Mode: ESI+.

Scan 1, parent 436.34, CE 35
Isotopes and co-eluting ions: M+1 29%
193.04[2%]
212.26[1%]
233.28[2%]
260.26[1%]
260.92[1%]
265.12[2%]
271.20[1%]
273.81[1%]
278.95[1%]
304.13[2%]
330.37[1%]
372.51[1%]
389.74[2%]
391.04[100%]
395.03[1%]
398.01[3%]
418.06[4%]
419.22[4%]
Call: Tentative composition C26H46NO4+. This spectrum alone may not be enough to confirm it. Eluted at 30.8 min.

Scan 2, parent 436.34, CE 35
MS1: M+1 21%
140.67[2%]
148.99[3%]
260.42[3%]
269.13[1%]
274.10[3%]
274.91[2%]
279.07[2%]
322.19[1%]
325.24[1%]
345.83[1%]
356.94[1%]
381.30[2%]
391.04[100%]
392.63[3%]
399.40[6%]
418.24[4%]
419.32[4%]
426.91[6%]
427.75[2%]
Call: Tentative composition C26H46NO4+. This spectrum alone may not be enough to confirm it. Eluted at 33.4 min.

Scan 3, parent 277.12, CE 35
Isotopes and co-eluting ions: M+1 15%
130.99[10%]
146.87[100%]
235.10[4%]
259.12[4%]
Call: Tentative composition C14H17N2O4+. This spectrum alone may not be enough to confirm it. Eluted at 30.5 min.

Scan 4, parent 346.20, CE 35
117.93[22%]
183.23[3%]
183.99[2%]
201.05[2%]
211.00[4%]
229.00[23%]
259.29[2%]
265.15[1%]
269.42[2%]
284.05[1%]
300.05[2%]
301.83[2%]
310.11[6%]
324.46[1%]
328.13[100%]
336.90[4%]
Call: Tentative composition C15H28N3O6+. This spectrum alone may not be enough to confirm it. Eluted at 31.6 min.

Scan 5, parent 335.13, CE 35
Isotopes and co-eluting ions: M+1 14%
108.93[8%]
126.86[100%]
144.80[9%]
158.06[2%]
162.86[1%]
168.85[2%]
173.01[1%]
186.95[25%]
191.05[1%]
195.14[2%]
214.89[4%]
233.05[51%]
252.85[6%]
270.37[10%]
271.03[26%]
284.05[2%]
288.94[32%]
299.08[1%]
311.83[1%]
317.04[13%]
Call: Tentative composition C14H23O9+. This spectrum alone may not be enough to confirm it. Eluted at 32.4 min.

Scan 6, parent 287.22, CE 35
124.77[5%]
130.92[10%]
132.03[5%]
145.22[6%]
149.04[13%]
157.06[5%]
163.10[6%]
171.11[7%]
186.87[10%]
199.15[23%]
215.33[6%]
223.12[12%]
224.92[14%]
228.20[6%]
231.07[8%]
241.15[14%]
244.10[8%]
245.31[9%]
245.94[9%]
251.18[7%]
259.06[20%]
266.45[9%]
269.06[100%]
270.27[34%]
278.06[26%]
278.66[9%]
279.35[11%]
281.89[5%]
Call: Tentative composition C16H31O4+. This spectrum alone may not be enough to confirm it. Eluted at 31.7 min.

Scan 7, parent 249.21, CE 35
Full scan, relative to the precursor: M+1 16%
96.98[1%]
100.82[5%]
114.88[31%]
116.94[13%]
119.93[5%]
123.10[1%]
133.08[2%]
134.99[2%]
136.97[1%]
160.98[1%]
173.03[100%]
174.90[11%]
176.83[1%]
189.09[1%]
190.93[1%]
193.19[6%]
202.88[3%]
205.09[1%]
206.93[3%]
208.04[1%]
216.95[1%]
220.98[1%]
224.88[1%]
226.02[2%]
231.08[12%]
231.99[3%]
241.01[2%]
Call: Tentative composition C13H29O4+. This spectrum alone may not be enough to confirm it. Eluted at 31.8 min.

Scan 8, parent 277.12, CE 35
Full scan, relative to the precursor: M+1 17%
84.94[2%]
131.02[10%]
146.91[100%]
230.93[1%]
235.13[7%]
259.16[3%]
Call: Tentative composition C14H17N2O4+. This spectrum alone may not be enough to confirm it. Eluted at 30.9 min.

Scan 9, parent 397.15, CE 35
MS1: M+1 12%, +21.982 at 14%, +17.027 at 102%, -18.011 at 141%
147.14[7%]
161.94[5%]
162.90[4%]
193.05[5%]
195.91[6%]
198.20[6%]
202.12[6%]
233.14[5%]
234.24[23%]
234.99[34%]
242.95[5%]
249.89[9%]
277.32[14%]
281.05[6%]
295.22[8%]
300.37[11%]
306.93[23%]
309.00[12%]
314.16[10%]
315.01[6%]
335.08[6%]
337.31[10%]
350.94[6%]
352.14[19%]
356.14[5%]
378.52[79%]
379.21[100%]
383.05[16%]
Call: Tentative composition C19H25O9+. This spectrum alone may not be enough to confirm it. Eluted at 33.0 min.

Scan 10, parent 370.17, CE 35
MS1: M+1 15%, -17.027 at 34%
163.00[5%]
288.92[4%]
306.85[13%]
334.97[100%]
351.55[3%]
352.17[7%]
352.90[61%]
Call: Tentative composition C14H28NO10+. This spectrum alone may not be enough to confirm it. Eluted at 32.3 min.

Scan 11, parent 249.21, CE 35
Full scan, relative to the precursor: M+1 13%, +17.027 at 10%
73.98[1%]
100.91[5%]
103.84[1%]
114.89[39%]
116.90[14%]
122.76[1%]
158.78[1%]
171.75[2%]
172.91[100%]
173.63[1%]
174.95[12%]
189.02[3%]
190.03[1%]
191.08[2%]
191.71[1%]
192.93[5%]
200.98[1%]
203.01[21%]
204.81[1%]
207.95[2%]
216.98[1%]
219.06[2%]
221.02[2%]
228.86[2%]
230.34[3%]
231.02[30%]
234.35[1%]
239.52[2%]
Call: Tentative composition C13H29O4+. This spectrum alone may not be enough to confirm it. Eluted at 30.4 min.

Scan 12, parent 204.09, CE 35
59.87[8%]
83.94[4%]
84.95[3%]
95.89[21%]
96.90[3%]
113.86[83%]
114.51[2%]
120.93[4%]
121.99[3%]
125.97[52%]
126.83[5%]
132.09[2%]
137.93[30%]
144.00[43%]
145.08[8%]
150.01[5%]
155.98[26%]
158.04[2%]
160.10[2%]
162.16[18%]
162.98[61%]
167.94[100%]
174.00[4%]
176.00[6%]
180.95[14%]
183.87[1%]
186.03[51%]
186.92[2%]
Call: Tentative composition C8H14NO5+. This spectrum alone may not be enough to confirm it. Eluted at 31.9 min.

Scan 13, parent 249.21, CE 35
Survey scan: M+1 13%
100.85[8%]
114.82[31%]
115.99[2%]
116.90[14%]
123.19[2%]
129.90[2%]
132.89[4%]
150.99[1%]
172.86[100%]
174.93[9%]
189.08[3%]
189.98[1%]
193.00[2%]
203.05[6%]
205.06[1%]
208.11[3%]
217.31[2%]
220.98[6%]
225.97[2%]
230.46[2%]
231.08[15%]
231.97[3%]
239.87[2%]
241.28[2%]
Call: Tentative composition C13H29O4+. This spectrum alone may not be enough to confirm it. Eluted at 30.8 min.

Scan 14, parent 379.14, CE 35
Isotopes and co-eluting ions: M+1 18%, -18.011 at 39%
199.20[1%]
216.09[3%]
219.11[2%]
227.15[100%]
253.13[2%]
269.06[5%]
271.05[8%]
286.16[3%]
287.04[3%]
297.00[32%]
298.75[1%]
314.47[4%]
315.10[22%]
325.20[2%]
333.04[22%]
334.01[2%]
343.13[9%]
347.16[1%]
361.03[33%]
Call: Tentative composition C19H23O8+. This spectrum alone may not be enough to confirm it. Eluted at 33.0 min.

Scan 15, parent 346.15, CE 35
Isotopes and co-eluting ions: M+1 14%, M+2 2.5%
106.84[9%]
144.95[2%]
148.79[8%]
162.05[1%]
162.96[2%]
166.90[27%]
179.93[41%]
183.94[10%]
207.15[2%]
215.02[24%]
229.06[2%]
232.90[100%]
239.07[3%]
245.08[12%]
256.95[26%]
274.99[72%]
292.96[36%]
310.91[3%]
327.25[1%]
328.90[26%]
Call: Tentative composition C15H24NO8+. This spectrum alone may not be enough to confirm it. Eluted at 34.9 min.

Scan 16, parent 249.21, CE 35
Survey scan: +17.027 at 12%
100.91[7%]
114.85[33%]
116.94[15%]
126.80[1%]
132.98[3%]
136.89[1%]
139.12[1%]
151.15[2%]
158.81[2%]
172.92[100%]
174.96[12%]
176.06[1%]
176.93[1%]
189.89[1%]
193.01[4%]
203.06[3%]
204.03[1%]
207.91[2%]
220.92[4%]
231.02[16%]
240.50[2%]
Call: Tentative composition C13H29O4+. This spectrum alone may not be enough to confirm it. Eluted at 33.2 min.

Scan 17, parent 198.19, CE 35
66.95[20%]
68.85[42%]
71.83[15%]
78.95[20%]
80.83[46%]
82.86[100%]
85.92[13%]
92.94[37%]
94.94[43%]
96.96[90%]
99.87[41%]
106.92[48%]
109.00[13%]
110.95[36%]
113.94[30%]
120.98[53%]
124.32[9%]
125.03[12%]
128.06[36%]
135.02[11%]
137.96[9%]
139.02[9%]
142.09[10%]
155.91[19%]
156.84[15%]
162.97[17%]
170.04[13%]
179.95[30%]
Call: Tentative composition C12H24NO+. This spectrum alone may not be enough to confirm it. Eluted at 31.5 min.

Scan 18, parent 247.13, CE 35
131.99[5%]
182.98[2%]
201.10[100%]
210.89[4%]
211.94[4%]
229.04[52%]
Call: Tentative composition C10H19N2O5+. This spectrum alone may not be enough to confirm it. Eluted at 31.9 min.

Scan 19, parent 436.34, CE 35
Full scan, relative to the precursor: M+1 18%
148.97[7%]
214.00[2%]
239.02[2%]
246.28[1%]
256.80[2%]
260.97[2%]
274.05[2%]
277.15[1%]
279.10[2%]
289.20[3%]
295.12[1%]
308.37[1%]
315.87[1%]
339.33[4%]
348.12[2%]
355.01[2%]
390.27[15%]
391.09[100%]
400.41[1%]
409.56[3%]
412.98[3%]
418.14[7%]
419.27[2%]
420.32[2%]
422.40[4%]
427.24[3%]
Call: Tentative composition C26H46NO4+. This spectrum alone may not be enough to confirm it. Eluted at 31.8 min.

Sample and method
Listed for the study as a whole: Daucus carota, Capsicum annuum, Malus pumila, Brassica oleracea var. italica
Mass spectrometer: LTQ-FT (Thermo Fisher Scientific)
Sample: tissue: fruit; organism: Cucurbita maxima; isolate: KDRI2022_SE62_KP014
Data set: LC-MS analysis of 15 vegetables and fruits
